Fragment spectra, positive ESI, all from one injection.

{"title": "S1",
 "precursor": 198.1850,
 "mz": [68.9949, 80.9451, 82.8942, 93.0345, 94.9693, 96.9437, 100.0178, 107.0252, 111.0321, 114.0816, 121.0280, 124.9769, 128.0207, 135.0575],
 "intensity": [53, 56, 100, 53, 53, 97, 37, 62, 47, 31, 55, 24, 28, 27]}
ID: Tentative composition C12H24NO+. This scan alone may not settle the call. Some main peaks are unassigned, so the spectrum may be mixed. The spectrum may be mixed. Retention time: 39.8 min. Collision energy 35.

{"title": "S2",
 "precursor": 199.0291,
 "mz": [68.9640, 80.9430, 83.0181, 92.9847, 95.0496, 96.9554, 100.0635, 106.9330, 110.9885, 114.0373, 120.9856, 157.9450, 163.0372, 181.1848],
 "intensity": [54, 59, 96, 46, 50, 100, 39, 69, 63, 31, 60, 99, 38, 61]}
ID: Formula: undetermined. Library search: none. Retention time: 38.4 min. Collision energy 35.

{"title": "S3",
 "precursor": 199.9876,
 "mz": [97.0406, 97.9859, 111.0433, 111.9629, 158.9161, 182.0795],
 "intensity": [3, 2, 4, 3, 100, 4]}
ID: Likely inorganic or metal-containing ion. This scan alone may not settle the call. Retention time: 39.7 min. Collision energy 35.

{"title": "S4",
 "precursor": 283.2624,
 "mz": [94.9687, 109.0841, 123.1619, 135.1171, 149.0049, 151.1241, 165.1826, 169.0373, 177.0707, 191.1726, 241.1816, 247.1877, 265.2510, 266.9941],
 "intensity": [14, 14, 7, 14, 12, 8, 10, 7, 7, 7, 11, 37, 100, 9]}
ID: Tentative composition C18H35O2+. Retention time: 38.5 min. Collision energy 35.

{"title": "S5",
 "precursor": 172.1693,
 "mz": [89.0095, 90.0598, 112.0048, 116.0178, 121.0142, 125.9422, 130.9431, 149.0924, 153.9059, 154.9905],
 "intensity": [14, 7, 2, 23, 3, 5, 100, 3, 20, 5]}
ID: Tentative composition C10H22NO+. Some main peaks are unassigned, so the spectrum may be mixed. Retention time: 39.3 min. Collision energy 35.

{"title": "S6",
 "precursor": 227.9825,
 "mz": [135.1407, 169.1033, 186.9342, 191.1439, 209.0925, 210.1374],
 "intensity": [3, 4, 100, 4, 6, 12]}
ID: Likely inorganic or metal-containing ion. This scan alone may not settle the call. Retention time: 38.8 min. Collision energy 35.

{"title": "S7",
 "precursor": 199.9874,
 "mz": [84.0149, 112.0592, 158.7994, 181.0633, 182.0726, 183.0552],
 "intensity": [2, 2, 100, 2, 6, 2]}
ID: Likely inorganic or metal-containing ion. This scan alone may not settle the call. Retention time: 38.4 min. Collision energy 35.

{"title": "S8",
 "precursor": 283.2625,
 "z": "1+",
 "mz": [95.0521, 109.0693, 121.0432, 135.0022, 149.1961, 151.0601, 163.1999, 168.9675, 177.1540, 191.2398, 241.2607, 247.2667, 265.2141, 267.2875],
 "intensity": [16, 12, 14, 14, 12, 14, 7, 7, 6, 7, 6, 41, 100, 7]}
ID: Tentative composition C18H35O2+. This scan alone may not settle the call. Some main peaks are unassigned, so the spectrum may be mixed. Retention time: 39.7 min. Collision energy 35.

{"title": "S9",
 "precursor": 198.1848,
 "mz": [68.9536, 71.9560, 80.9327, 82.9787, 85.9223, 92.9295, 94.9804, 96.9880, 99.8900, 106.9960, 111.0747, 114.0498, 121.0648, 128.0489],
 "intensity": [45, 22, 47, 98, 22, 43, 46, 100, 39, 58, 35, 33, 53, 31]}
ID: Formula: undetermined. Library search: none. Retention time: 39.3 min. Collision energy 35.

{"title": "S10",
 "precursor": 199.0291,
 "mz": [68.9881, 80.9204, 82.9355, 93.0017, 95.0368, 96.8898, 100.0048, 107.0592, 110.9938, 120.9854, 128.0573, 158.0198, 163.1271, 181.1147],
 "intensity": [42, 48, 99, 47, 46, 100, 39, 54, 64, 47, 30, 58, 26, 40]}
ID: Formula: undetermined. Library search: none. The spectrum may be mixed. Retention time: 38.8 min. Collision energy 35.

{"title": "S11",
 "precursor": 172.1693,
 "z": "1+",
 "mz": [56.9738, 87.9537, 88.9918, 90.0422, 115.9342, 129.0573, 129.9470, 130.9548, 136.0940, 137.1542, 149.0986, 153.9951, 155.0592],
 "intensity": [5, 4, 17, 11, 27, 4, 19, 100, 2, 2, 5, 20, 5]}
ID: Tentative composition C10H22NO+. Some main peaks are unassigned, so the spectrum may be mixed. Retention time: 39.7 min. Collision energy 35.

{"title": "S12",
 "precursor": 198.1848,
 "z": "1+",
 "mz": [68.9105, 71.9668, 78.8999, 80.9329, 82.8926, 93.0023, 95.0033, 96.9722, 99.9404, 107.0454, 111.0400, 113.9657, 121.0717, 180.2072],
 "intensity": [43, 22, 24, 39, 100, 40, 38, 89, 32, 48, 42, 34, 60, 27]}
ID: Tentative composition C12H24NO+. Some main peaks are unassigned, so the spectrum may be mixed. Retention time: 38.5 min. Collision energy 35.

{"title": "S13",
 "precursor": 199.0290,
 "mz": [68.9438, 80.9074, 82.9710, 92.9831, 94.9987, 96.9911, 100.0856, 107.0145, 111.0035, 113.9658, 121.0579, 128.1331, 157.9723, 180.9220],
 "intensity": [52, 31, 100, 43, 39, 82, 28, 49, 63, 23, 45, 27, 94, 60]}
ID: Formula: undetermined. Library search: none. Retention time: 39.7 min. Collision energy 35.

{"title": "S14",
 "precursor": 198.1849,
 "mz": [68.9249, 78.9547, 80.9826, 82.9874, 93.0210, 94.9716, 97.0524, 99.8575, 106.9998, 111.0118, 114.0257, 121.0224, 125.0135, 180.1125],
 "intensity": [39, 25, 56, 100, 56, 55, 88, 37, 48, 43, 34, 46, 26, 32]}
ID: Tentative composition C12H24NO+. Some main peaks are unassigned, so the spectrum may be mixed. Retention time: 39.3 min. Collision energy 35.

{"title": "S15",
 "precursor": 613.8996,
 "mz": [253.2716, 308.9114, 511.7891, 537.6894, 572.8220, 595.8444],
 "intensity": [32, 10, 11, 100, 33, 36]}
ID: Likely inorganic or metal-containing ion. The spectrum may be mixed. Retention time: 38.4 min. Collision energy 35.

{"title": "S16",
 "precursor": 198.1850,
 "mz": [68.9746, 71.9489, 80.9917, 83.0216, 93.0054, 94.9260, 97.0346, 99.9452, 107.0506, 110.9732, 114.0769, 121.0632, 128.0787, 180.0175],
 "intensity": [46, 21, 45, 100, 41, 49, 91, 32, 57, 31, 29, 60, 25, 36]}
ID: Tentative composition C12H24NO+. Some main peaks are unassigned, so the spectrum may be mixed. Retention time: 38.9 min. Collision energy 35.

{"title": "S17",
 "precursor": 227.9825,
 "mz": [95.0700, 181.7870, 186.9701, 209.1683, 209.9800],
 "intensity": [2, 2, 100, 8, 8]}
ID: Likely inorganic or metal-containing ion. This scan alone may not settle the call. Retention time: 38.8 min. Collision energy 35.

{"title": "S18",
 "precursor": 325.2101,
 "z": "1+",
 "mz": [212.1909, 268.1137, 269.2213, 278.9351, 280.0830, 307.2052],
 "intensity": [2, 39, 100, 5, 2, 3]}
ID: Tentative composition C20H26N3O+. The selected precursor is its M+1 isotope peak. Retention time: 39.1 min. Collision energy 35.

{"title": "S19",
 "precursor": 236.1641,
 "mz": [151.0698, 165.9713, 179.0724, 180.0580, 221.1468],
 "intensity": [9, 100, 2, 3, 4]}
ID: Tentative composition C14H22NO2+. Some main peaks are unassigned, so the spectrum may be mixed. Retention time: 39.8 min. Collision energy 35.

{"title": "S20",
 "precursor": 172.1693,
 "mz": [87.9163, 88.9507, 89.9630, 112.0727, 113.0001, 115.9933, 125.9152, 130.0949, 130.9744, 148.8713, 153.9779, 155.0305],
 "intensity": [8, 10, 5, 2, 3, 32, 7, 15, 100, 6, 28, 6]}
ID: Tentative composition C10H22NO+. Some main peaks are unassigned, so the spectrum may be mixed. Retention time: 38.9 min. Collision energy 35.

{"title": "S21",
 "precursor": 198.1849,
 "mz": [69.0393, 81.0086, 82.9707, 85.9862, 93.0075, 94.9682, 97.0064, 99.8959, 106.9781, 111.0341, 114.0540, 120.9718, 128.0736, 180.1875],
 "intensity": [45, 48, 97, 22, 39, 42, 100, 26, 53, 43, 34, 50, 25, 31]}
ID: Tentative composition C12H24NO+. Some main peaks are unassigned, so the spectrum may be mixed. Retention time: 39.8 min. Collision energy 35.

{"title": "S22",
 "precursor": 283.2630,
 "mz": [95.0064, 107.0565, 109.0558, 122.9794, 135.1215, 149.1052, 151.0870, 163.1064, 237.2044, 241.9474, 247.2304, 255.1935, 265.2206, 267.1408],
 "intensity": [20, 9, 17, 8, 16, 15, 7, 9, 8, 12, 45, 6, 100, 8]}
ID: Tentative composition C18H35O2+. Some main peaks are unassigned, so the spectrum may be mixed. Retention time: 39.4 min. Collision energy 35.

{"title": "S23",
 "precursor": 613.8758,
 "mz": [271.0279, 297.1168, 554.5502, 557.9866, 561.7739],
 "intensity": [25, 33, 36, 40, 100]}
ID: Likely inorganic or metal-containing ion. The spectrum may be mixed. Retention time: 38.4 min. Collision energy 35.

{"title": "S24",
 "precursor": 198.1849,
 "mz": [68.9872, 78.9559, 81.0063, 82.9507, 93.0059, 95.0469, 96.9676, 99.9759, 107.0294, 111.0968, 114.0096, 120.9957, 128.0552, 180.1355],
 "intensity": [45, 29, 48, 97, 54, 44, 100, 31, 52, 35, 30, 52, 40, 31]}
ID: Tentative composition C12H24NO+. Some main peaks are unassigned, so the spectrum may be mixed. Retention time: 38.5 min. Collision energy 35.

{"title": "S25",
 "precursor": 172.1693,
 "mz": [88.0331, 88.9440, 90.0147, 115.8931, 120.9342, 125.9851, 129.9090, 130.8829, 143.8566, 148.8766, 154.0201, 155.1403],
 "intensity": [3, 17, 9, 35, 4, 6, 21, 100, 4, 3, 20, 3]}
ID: Tentative composition C10H22NO+. Some main peaks are unassigned, so the spectrum may be mixed. Retention time: 39.7 min. Collision energy 35.

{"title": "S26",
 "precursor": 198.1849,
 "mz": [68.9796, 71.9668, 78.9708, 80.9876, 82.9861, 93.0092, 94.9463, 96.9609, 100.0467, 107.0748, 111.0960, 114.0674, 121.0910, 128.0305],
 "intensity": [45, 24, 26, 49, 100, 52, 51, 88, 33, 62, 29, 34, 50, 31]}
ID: Tentative composition C12H24NO+. Some main peaks are unassigned, so the spectrum may be mixed. Retention time: 39.0 min. Collision energy 35.

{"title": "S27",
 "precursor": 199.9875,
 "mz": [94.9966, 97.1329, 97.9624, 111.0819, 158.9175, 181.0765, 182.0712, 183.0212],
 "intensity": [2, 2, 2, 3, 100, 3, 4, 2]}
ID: Likely inorganic or metal-containing ion. This scan alone may not settle the call. Retention time: 39.7 min. Collision energy 35.

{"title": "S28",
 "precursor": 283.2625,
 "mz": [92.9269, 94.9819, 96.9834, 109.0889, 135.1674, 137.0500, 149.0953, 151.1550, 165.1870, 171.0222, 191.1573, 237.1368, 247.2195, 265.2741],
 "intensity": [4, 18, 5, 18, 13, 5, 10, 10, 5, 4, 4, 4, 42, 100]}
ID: Tentative composition C18H35O2+. This scan alone may not settle the call. Some main peaks are unassigned, so the spectrum may be mixed. Retention time: 39.8 min. Collision energy 35.

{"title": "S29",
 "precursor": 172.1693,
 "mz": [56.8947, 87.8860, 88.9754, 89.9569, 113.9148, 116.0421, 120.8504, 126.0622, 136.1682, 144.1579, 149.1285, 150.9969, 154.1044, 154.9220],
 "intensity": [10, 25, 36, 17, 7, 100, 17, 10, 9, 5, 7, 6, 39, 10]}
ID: Tentative composition C10H22NO+. Some main peaks are unassigned, so the spectrum may be mixed. The spectrum may be mixed. Retention time: 39.3 min. Collision energy 35.

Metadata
Mass spectrometer: LTQ-FT (Thermo Fisher Scientific)
Run details: blank or medium control
Study: LC-MS analysis of parsley
